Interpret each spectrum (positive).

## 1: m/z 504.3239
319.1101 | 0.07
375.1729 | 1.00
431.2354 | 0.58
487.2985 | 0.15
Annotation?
Precursor loses NH3 to 487.2985. Peaks explained: 487.2985 C29H44O4P+, 431.2354 C25H36O4P+, 375.1729 C21H28O4P+. Tentative composition C29H47NO4P+. RT = 331 s.
Candidates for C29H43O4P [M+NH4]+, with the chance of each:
  CC(C)(C)c1cc2c(c(C(C)(C)C)c1)OP(=O)(O)Oc1c(cc(C(C)(C)C)cc1C(C)(C)C)C2: 0.47
  none of these: 0.53

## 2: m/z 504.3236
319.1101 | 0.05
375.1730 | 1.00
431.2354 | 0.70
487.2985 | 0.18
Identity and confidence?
Precursor loses NH3 to 487.2985. Fragments: 487.2985 C29H44O4P+, 431.2354 C25H36O4P+, 375.1730 C21H28O4P+, 319.1101 C17H20O4P+. Tentative composition C29H47NO4P+. RT = 338 s.
Candidates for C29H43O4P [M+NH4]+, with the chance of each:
  CC(C)(C)c1cc2c(c(C(C)(C)C)c1)OP(=O)(O)Oc1c(cc(C(C)(C)C)cc1C(C)(C)C)C2: 0.47
  none of these: 0.53

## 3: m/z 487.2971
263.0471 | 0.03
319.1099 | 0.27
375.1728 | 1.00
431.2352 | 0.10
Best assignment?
Precursor loses C4H8 to 431.2352. Fragment formulas: 431.2352 C25H36O4P+, 375.1728 C21H28O4P+, 319.1099 C17H20O4P+. [M+H]+ of C29H43O4P; best candidate, uncertain: CC(C)(C)c1cc2c(c(C(C)(C)C)c1)OP(=O)(O)Oc1c(cc(C(C)(C)C)cc1C(C)(C)C)C2. Class: Organic phosphoric acids and derivatives. RT = 347 s.
Candidates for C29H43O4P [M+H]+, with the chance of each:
  CC(C)(C)c1cc2c(c(C(C)(C)C)c1)OP(=O)(O)Oc1c(cc(C(C)(C)C)cc1C(C)(C)C)C2: 0.54
  CC(C)(C)c1ccc2c(C(C)(C)C)c1Cc1c(C(C)(C)C)ccc(c1C(C)(C)C)OP(=O)(O)O2: 0.04
  COP1(=O)Oc2c(cc(C(C)(C)C)cc2C(C)(C)C)-c2cc(C(C)(C)C)cc(C(C)(C)C)c2O1: 0.04
  CC(C)(C)c1cc2c(c(C(C)(C)C)c1)Cc1c(cc(C(C)(C)C)cc1C(C)(C)C)OP(=O)(O)O2: 0.04
  none of these: 0.34

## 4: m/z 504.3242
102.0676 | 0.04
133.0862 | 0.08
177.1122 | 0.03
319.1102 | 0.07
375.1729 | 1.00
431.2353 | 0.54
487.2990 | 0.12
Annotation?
Precursor loses NH3 to 487.2990. Tentative composition C29H47NO4P+. RT = 349 s.
Candidates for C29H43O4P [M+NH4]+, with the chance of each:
  CC(C)(C)c1cc2c(c(C(C)(C)C)c1)OP(=O)(O)Oc1c(cc(C(C)(C)C)cc1C(C)(C)C)C2: 0.47
  none of these: 0.53

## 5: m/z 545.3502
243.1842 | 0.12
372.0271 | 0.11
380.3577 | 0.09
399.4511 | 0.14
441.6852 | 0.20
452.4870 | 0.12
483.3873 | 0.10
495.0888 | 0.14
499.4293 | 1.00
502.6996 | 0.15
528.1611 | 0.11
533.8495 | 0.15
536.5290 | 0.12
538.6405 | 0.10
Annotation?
Tentative composition C31H50N2O4P+. This ion alone may not settle the call. Much of the strong signal is not assigned to this ion. RT = 355 s

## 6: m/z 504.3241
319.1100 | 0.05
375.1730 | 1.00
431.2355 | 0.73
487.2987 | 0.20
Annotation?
Precursor loses NH3 to 487.2987. Assigned ions: 487.2987 C29H44O4P+, 431.2355 C25H36O4P+, 375.1730 C21H28O4P+, 319.1100 C17H20O4P+. Tentative composition C29H47NO4P+. RT = 359 s.
Candidates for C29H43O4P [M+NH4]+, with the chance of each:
  CC(C)(C)c1cc2c(c(C(C)(C)C)c1)OP(=O)(O)Oc1c(cc(C(C)(C)C)cc1C(C)(C)C)C2: 0.47
  none of these: 0.53

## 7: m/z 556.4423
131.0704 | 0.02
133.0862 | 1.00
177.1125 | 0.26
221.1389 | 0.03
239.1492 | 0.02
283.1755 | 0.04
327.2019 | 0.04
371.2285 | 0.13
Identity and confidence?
Fragments: 177.1125 C8H17O4+, 133.0862 C6H13O3+. Tentatively Octaethylene glycol monododecyl ether, CCCCCCCCCCCCOCCOCCOCCOCCOCCOCCOCCOCCO or a related isomer (C28H58O9, [M+NH4]+). Class: Organooxygen compounds. RT = 420 s.
Candidates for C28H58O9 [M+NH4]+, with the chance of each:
  Octaethylene glycol monododecyl ether, CCCCCCCCCCCCOCCOCCOCCOCCOCCOCCOCCOCCO: 0.68
  none of these: 0.32

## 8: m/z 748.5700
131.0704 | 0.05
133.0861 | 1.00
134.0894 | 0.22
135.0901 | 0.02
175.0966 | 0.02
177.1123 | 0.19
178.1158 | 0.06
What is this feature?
Tentative composition C37H80NO13+. What was isolated is the M+2 isotope of that ion. RT = 429 s

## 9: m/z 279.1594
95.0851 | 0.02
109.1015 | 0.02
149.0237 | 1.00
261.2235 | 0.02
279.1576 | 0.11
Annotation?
Tentatively Dibutyl phthalate, CCCCOC(=O)c1ccccc1C(=O)OCCCC or a related isomer (C16H22O4, [M+H]+). Class: Benzene and substituted derivatives. RT = 448 s.
Candidates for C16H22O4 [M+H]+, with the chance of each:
  Dibutyl phthalate, CCCCOC(=O)c1ccccc1C(=O)OCCCC: 0.51
  Diisobutyl phthalate, CC(C)COC(=O)c1ccccc1C(=O)OCC(C)C: 0.07
  MEHP, CCCCC(CC)COC(=O)c1ccccc1C(=O)O: 0.05
  none of these: 0.37

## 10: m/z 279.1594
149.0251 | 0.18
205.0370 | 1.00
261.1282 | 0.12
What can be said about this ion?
The ion is C16H23O4+. A better scan would help confirm this. Much of the strong signal is not assigned to this ion. RT = 448 s

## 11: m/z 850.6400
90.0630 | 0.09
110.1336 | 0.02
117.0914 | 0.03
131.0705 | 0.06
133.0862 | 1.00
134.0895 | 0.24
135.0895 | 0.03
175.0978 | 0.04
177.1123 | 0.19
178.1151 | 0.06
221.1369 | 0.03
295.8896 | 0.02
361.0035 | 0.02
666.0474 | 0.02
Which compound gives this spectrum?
Small ions: 133.0862 C6H13O3+, 131.0705 C6H11O3+. Possible markers: 133.0862 (polyethylene glycol unit). No formula scored well. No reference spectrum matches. RT = 455 s

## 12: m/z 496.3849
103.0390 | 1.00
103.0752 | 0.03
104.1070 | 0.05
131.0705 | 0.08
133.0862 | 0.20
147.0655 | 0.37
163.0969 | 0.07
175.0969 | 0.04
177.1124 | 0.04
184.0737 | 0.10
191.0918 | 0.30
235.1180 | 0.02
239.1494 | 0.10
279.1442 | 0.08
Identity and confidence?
Main product ions: 191.0918 C8H15O5+, 147.0655 C6H11O4+, 133.0862 C6H13O3+, 103.0390 C4H7O3+. [M+NH4]+ of C25H50O8; probably CCCCCCCCCCCCCOCCOCCOCCOCCOCCOCC(=O)O or a near isomer. Class: Carboxylic acids and derivatives. RT = 456 s.
Candidates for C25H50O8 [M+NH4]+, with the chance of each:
  CCCCCCCCCCCCCOCCOCCOCCOCCOCCOCC(=O)O: 0.71
  none of these: 0.29

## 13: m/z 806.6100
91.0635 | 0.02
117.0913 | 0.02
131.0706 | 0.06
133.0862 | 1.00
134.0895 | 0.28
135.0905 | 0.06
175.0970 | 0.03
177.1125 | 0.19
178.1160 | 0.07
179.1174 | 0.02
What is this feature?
Small ions: 133.0862 C6H13O3+, 131.0706 C6H11O3+. Possible markers: 133.0862 (polyethylene glycol unit). No formula scored well. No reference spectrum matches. RT = 458 s

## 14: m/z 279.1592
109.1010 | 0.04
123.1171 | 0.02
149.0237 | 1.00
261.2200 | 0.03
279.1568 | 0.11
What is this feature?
Tentatively Dibutyl phthalate, CCCCOC(=O)c1ccccc1C(=O)OCCCC or a related isomer (C16H22O4, [M+H]+). Class: Benzene and substituted derivatives. RT = 460 s.
Candidates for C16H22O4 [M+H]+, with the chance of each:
  Dibutyl phthalate, CCCCOC(=O)c1ccccc1C(=O)OCCCC: 0.52
  Diisobutyl phthalate, CC(C)COC(=O)c1ccccc1C(=O)OCC(C)C: 0.07
  MEHP, CCCCC(CC)COC(=O)c1ccccc1C(=O)O: 0.05
  none of these: 0.36

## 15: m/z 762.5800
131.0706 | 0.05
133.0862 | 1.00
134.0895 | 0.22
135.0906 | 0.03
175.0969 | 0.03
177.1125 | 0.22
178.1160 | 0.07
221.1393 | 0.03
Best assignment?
Small ions: 133.0862 C6H13O3+, 131.0706 C6H11O3+. Possible markers: 133.0862 (polyethylene glycol unit). No formula scored well. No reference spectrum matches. RT = 461 s

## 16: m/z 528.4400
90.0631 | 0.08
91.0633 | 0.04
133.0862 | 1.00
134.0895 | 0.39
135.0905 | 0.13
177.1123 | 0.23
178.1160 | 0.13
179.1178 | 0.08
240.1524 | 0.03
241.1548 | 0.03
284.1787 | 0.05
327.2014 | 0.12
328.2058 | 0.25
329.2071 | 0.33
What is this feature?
Tentative composition C27H60NO8+. What was isolated is the M+2 isotope of that ion. RT = 462 s

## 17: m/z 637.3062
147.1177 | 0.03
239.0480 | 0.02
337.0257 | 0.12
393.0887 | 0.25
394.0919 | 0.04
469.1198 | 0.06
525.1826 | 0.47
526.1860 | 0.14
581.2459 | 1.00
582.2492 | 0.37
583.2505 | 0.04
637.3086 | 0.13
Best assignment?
Peaks explained: 581.2459 C29H43O8P2+, 525.1826 C25H35O8P2+. Tentative composition C33H51O8P2+. RT = 464 s.
Candidates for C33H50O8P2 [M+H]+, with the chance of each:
  CC(C)(C)c1ccc(OP2(=O)OCC3(CO2)COP(=O)(Oc2ccc(C(C)(C)C)cc2C(C)(C)C)OC3)c(C(C)(C)C)c1: 0.47
  none of these: 0.53

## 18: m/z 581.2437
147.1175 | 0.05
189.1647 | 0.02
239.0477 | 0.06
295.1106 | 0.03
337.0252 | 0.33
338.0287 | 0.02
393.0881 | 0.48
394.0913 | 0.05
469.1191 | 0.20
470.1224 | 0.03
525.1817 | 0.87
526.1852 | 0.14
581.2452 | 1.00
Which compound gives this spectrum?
Precursor loses C4H8 to 525.1817. Small ions: 147.1175 C11H15+. No formula scored well. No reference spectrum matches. RT = 467 s

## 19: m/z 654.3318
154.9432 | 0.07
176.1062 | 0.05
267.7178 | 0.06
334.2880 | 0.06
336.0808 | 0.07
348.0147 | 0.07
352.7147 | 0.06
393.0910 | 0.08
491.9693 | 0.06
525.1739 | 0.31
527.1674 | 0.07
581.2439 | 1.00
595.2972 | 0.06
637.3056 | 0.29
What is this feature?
Precursor loses NH3 to 637.3056. Peaks explained: 637.3056 C33H51O8P2+, 595.2972 C31H49O7P2+, 581.2439 C29H43O8P2+. Tentative composition C33H54NO8P2+. RT = 475 s.
Candidates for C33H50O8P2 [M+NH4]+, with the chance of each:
  CC(C)(C)c1ccc(OP2(=O)OCC3(CO2)COP(=O)(Oc2ccc(C(C)(C)C)cc2C(C)(C)C)OC3)c(C(C)(C)C)c1: 0.33
  none of these: 0.67

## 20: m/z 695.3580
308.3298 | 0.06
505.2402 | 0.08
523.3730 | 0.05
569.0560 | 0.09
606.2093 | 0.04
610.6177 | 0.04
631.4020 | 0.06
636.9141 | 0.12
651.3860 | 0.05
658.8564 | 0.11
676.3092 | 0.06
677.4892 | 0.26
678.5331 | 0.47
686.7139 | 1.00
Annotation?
Tentative composition C35H57N2O8P2+. This ion alone may not settle the call. RT = 476 s

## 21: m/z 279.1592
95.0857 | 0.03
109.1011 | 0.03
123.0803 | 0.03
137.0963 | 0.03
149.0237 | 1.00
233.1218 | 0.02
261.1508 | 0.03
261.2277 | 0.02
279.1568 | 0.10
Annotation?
Tentatively Dibutyl phthalate, CCCCOC(=O)c1ccccc1C(=O)OCCCC or a related isomer (C16H22O4, [M+H]+). Class: Benzene and substituted derivatives. RT = 481 s.
Candidates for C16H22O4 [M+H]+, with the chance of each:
  Dibutyl phthalate, CCCCOC(=O)c1ccccc1C(=O)OCCCC: 0.51
  Diisobutyl phthalate, CC(C)COC(=O)c1ccccc1C(=O)OCC(C)C: 0.07
  MEHP, CCCCC(CC)COC(=O)c1ccccc1C(=O)O: 0.05
  none of these: 0.37

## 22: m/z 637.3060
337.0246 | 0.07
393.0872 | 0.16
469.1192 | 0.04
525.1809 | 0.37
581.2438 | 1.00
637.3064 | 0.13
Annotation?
Precursor loses C4H8 to 581.2438. Tentative composition C33H51O8P2+. This ion alone may not settle the call. RT = 482 s

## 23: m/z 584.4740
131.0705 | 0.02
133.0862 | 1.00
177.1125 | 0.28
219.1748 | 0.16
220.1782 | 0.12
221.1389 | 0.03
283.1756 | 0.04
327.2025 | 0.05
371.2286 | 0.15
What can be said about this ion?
Peaks explained: 371.2286 C16H35O9+, 219.1748 C15H23O+, 177.1125 C8H17O4+, 133.0862 C6H13O3+. Ion C30H66NO9+, likely [M+NH4]+ of C30H62O9; structure open. Class: Organooxygen compounds. RT = 495 s.
Candidates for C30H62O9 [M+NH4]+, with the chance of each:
  CCCCCCCCCCCCCCOCCOCCOCCOCCOCCOCCOCCOCCO: 0.50
  none of these: 0.50

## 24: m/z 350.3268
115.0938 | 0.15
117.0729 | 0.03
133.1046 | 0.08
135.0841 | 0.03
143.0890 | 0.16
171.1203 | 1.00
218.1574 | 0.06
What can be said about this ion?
Tentative composition C19H44NO4+. The call may need more than this one scan. Much of the strong signal is not assigned to this ion. RT = 498 s

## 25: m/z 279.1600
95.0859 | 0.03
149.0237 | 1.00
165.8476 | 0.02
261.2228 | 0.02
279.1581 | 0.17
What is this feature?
Ion C16H23O4+, likely [M+H]+ of C16H22O4; structure open. Class: Benzene and substituted derivatives. A better scan would help confirm this. RT = 499 s.
Candidates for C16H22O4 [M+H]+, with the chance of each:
  Dibutyl phthalate, CCCCOC(=O)c1ccccc1C(=O)OCCCC: 0.30
  MEHP, CCCCC(CC)COC(=O)c1ccccc1C(=O)O: 0.11
  Octyl hydrogen phthalate, CCCCCCCCOC(=O)c1ccccc1C(=O)O: 0.07
  Diisobutyl phthalate, CC(C)COC(=O)c1ccccc1C(=O)OCC(C)C: 0.06
  none of these: 0.46

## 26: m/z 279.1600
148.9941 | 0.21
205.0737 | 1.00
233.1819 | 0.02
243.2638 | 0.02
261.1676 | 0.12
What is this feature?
Tentative composition C16H23O4+. A better scan would help confirm this. Much of the strong signal is not assigned to this ion. RT = 499 s

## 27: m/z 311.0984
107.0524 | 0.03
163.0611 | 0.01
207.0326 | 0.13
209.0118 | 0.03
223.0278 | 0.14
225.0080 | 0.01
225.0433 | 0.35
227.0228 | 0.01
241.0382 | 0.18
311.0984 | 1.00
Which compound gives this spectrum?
Likely siloxane background ion. RT = 501 s

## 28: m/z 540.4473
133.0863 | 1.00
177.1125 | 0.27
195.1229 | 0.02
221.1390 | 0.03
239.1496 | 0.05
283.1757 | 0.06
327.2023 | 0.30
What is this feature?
Main product ions: 327.2023 C14H31O8+, 283.1757 C12H27O7+, 239.1496 C10H23O6+. Tentatively CCCCCCCCCCCCCCOCCOCCOCCOCCOCCOCCOCCO or a related isomer (C28H58O8, [M+NH4]+). Class: Organooxygen compounds. RT = 504 s.
Candidates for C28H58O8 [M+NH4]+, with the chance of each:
  CCCCCCCCCCCCCCOCCOCCOCCOCCOCCOCCOCCO: 0.51
  CCCCCCCCCCCCC(C)OCCOCCOCCOCCOCCOCCOCCO (in silico): 0.03
  none of these: 0.46

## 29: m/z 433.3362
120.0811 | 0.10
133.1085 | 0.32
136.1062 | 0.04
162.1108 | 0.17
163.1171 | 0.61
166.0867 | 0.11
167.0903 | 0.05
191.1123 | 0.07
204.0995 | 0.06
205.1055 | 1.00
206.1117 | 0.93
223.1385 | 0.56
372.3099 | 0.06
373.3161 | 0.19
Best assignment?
Precursor loses C2H4O2 to 373.3161. Small ions: 120.0811 C8H10N+. No formula scored well. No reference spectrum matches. RT = 505 s

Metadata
Instrument: LTQ Velos ETD
Method: LC-MS/MS lipidomics, positive mode
Run type: pooled QC
Title: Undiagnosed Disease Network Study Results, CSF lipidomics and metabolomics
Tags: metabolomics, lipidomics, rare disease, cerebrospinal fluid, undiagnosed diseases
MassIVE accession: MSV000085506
